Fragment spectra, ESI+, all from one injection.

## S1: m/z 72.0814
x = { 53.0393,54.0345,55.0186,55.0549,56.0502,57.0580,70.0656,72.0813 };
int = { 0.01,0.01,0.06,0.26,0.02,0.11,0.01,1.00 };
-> Likely formula C4H9N ([M+H]+, ion C4H10N+). (p = 0.89). tR 10.4 min.
Annotated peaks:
- 72.0813: precursor
- 56.0502: C3H6N+
- 55.0549: C4H7+
Candidates, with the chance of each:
- Pyrrolidine, C1CCNC1 as [M+H]+: 0.42
- 1-amino-2-methylpropan-2-ol, CC(C)(O)CN as [M+H-H2O]+: 0.05
- other: 0.53

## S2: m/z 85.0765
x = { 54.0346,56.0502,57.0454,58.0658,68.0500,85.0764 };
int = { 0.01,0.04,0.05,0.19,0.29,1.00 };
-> Likely formula C4H8N2 ([M+H]+, ion C4H9N2+). (p = 0.71). tR 10.4 min.
Annotated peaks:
- 85.0764: precursor
- 68.0500: C4H6N+
- 58.0658: C3H8N+
- 57.0454: C2H5N2+
- 56.0502: C3H6N+
Candidates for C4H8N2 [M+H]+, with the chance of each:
- 4-aminobutanenitrile, N#CCCCN: 0.11
- 2-methylpropane-1,3-diimine, CC(C=N)C=N: 0.04
- other: 0.85

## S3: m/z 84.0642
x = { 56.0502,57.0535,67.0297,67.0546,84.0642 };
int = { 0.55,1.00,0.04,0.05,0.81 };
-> Neutral losses: HCN to 57.0535. tR 10.4 min.

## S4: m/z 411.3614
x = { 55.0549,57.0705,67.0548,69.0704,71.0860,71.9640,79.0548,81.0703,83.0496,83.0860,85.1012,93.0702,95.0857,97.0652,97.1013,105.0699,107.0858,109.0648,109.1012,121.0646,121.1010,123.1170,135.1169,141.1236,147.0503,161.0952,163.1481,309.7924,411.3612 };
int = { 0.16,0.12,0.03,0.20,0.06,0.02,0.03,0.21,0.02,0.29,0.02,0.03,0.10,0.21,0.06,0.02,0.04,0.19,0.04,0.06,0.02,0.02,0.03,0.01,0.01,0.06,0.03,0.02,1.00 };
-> [M+H]+ of C29H46O; best candidate, uncertain: Stigmasta-4,22-dien-3-one, CCC(C=CC(C)C1CCC2C3CCC4=CC(=O)CCC4(C)C3CCC12C)C(C)C. (p = 0.56). tR 10.5 min.
Annotated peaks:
- 411.3612: precursor
- 163.1481: C12H19+
- 135.1169: C10H15+
- 123.1170: C9H15+
- 121.1010: C9H13+
- 121.0646: C8H9O+
- 109.1012: C8H13+
- 109.0648: C7H9O+
- 107.0858: C8H11+
- 105.0699: C8H9+
- 97.1013: C7H13+
- 97.0652: C6H9O+
- 95.0857: C7H11+
- 93.0702: C7H9+
- 85.1012: C6H13+
- 83.0860: C6H11+
- 83.0496: C5H7O+
- 81.0703: C6H9+
- 79.0548: C6H7+
- 71.0860: C5H11+
- 69.0704: C5H9+
- 67.0548: C5H7+
- 57.0705: C4H9+
- 55.0549: C4H7+
Candidates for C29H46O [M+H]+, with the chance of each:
- Stigmasta-4,22-dien-3-one, CCC(C=CC(C)C1CCC2C3CCC4=CC(=O)CCC4(C)C3CCC12C)C(C)C: 0.56
- other: 0.44

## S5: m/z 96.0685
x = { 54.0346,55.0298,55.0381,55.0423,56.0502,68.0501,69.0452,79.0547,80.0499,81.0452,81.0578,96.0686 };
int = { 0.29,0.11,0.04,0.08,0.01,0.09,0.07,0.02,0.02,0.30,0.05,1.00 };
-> By mass alone: 81.0452 C4H5N2+, 80.0499 C5H6N+, 69.0452 C3H5N2+, 68.0501 C4H6N+, 55.0298 C2H3N2+, 54.0346 C3H4N+. tR 10.5 min.

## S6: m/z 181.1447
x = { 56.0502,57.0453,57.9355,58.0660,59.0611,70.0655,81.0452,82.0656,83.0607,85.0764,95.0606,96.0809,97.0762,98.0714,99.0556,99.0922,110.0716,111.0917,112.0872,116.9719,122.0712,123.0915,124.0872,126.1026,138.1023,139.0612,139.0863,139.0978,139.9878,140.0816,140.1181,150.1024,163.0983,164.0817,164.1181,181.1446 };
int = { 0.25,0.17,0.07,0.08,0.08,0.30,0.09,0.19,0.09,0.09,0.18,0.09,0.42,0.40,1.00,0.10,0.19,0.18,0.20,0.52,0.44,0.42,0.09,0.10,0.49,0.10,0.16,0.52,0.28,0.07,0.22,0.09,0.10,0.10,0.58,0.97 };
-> Best ion formula, uncertain: C9H17N4+. (p = 0.68). tR 10.5 min.
Annotated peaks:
- 181.1446: precursor
- 164.1181: C9H14N3+
- 150.1024: C8H12N3+
- 140.1181: C7H14N3+
- 139.0978: C6H11N4+
- 138.1023: C7H12N3+
- 126.1026: C6H12N3+
- 124.0872: C6H10N3+
- 123.0915: C7H11N2+
- 122.0712: C6H8N3+
- 112.0872: C5H10N3+
- 111.0917: C6H11N2+
- 110.0716: C5H8N3+
- 99.0922: C5H11N2+
- 98.0714: C4H8N3+
- 97.0762: C5H9N2+
- 96.0809: C6H10N+
- 95.0606: C5H7N2+
- 85.0764: C4H9N2+
- 83.0607: C4H7N2+
- 82.0656: C5H8N+
- 81.0452: C4H5N2+
- 70.0655: C4H8N+
- 59.0611: C2H7N2+
- 58.0660: C3H8N+
- 57.0453: C2H5N2+
- 56.0502: C3H6N+

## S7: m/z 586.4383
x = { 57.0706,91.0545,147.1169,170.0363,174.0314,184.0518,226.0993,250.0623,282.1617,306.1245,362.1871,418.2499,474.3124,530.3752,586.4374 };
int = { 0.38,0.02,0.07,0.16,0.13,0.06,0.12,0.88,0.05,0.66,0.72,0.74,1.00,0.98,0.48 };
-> Likely formula C36H60NO3P ([M+H]+, ion C36H61NO3P+). Class: Benzene and substituted derivatives. (p = 0.80). tR 10.5 min.
Annotated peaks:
- 586.4374: precursor
- 530.3752: C32H53NO3P+
- 474.3124: C28H45NO3P+
- 418.2499: C24H37NO3P+
- 362.1871: C20H29NO3P+
- 306.1245: C16H21NO3P+
- 250.0623: C12H13NO3P+
- 174.0314: C6H9NO3P+
- 147.1169: C11H15+
- 57.0706: C4H9+
Candidates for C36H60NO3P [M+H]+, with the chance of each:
- CCCCN(CCCC)P(=O)(Oc1ccc(C(C)(C)C)cc1C(C)(C)C)Oc1ccc(C(C)(C)C)cc1C(C)(C)C (in silico): 0.11
- CC(C)(C)c1cc(C(C)(C)C)c(OP(N)(=O)Oc2c(C(C)(C)C)cc(C(C)(C)C)cc2C(C)(C)C)c(C(C)(C)C)c1 (in silico): 0.03
- other: 0.86

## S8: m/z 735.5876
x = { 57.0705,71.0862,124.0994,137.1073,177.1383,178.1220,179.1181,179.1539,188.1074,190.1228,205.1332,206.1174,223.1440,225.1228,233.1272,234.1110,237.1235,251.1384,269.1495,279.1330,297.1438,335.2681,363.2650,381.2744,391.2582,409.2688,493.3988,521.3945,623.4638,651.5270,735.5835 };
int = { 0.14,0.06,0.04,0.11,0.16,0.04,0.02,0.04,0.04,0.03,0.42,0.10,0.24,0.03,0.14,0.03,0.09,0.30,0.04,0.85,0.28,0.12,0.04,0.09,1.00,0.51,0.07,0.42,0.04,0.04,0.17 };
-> By mass alone: 137.1073 C8H13N2+, 71.0862 C5H11+, 57.0705 C4H9+. Formula candidates: C43H79N2O7+ (score 0.21, explains 100%). tR 10.5 min.

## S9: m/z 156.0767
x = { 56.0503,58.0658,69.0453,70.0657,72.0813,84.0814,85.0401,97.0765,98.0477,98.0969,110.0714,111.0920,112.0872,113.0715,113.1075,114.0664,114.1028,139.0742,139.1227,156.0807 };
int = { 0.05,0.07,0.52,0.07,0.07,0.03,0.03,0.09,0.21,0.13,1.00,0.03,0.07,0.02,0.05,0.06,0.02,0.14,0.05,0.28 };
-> [M+H]+ of C6H9N3O2, probably histidine, NC(Cc1c[nH]cn1)C(=O)O. (p = 0.76). tR 10.5 min.
Annotated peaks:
- 139.0742: C6H9N3O+•
- 114.0664: C4H8N3O+
- 112.0872: C5H10N3+
- 110.0714: C5H8N3+ histidine immonium
- 97.0765: C5H9N2+
- 72.0813: C4H10N+
- 70.0657: C4H8N+
- 69.0453: C3H5N2+
- 58.0658: C3H8N+
- 56.0503: C3H6N+
Candidates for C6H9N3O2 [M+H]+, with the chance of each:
- histidine, NC(Cc1c[nH]cn1)C(=O)O: 0.76
- other: 0.24

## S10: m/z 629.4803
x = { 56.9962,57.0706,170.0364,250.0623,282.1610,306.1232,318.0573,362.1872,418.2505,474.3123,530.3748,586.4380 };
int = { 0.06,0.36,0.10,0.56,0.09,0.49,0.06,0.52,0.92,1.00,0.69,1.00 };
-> By mass alone: 57.0706 C4H9+, 56.9962 C2HO2+. tR 10.5 min.

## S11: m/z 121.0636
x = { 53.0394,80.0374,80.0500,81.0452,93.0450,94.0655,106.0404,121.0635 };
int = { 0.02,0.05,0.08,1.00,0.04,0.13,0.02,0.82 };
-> By mass alone: 81.0452 C4H5N2+, 80.0500 C5H6N+. tR 10.5 min.

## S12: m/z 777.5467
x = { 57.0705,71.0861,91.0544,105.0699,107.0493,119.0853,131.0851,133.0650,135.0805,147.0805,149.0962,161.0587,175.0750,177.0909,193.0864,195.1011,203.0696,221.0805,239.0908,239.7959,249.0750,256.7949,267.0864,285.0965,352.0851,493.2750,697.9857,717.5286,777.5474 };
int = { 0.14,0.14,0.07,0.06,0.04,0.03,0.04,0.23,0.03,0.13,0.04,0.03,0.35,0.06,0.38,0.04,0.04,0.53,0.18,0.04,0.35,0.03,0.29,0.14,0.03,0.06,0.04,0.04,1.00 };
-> By mass alone: 131.0851 C10H11+, 119.0853 C9H11+, 105.0699 C8H9+, 91.0544 C7H7+, 71.0861 C5H11+, 57.0705 C4H9+. tR 10.5 min.

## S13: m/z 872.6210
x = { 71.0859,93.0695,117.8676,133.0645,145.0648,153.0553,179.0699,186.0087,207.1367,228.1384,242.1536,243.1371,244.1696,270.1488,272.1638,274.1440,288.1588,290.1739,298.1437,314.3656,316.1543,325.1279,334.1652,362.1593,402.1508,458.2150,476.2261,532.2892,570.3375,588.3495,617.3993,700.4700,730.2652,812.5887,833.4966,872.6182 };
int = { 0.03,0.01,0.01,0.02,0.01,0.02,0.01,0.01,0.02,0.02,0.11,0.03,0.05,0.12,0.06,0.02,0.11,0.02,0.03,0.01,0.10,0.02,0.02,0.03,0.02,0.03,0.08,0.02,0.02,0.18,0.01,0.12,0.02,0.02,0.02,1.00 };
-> By mass alone: 153.0553 C8H9O3+, 93.0695 C7H9+, 71.0859 C5H11+. tR 10.5 min.

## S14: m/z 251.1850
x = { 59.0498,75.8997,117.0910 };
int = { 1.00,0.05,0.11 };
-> Likely formula C12H26O5 ([M+H]+, ion C12H27O5+). (p = 0.77). tR 10.5 min.
Annotated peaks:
- 117.0910: C6H13O2+
- 59.0498: C3H7O+
Candidates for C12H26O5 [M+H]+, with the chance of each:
- Tetrapropylene glycol, CC(O)COC(C)COC(C)COC(C)CO: 0.43
- CC(O)COC(C)COCC(C)OCC(C)O: 0.07
- other: 0.50

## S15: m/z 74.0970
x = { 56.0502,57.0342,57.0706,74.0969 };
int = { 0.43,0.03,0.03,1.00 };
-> Best ion formula, uncertain: C4H12N+. tR 10.5 min.

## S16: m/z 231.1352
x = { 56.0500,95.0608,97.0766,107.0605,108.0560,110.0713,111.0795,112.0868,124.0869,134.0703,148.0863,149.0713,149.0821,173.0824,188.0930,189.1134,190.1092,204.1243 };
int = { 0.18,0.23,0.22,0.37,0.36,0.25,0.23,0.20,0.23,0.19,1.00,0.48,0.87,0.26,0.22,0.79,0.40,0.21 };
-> Neutral losses: HCN to 204.1243. Formula candidates: C11H15N6+ (score 0.57, explains 89%). Assuming C11H15N6+: peaks explained: 204.1243 C10H14N5+, 190.1092 C9H12N5+, 189.1134 C10H13N4+, 188.0930 C9H10N5+, 173.0824 C9H9N4+, 149.0821 C7H9N4+, 148.0863 C8H10N3+, 124.0869 C6H10N3+, 112.0868 C5H10N3+, 110.0713 C5H8N3+, 108.0560 C5H6N3+, 107.0605 C6H7N2+, 97.0766 C5H9N2+, 95.0608 C5H7N2+, 56.0500 C3H6N+. tR 10.6 min.

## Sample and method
Instrument: Q Exactive Plus
Study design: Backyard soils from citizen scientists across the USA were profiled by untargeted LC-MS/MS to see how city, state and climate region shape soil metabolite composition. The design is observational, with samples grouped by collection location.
Setting: city: Oak Ridge
Material: backyard soil
State: TN
Method: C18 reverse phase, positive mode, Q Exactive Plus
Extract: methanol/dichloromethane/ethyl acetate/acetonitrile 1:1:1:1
Project: Universtiy of Oklahoma USA soils 2019
